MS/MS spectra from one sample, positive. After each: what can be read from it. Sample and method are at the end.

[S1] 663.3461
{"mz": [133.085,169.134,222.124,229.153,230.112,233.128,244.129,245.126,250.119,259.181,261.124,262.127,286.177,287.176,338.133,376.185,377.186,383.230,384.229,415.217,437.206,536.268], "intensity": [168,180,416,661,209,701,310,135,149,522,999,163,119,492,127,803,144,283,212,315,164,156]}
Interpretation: By mass alone: 169.134 C9H17N2O+. Formula: undetermined. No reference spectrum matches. Retention 6.0 min.

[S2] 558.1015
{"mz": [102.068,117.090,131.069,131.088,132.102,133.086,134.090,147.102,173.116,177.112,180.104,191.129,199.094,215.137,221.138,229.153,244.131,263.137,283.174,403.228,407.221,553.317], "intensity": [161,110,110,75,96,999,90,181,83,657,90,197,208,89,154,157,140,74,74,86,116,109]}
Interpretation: By mass alone: 133.086 C6H13O3+, 132.102 C6H14NO2+. Formula: undetermined. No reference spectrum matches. Retention 6.7 min.

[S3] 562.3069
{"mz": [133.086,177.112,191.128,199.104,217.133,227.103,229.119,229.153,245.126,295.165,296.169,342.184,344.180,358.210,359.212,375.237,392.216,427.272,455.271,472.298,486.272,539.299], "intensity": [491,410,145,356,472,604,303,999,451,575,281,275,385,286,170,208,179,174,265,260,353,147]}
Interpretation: By mass alone: 133.086 C6H13O3+. Formula: undetermined. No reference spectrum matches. Retention 7.5 min.

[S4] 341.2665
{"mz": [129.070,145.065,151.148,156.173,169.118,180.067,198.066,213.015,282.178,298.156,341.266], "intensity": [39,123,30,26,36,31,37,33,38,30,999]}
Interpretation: By mass alone: 129.070 C10H9+. Formula: undetermined. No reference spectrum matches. Retention 9.4 min.

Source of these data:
Source: Cutibacterium acnes
Acquired on: maXis
Sample metadata: medium: BHI with XAD16; strain: KPA171202; extract: methanol-water (4:1); setting: anaerobic; treatment: monoculture; method: C18 reversed phase, maXis Q-TOF, ESI positive; material: culture XAD16 extract
Study: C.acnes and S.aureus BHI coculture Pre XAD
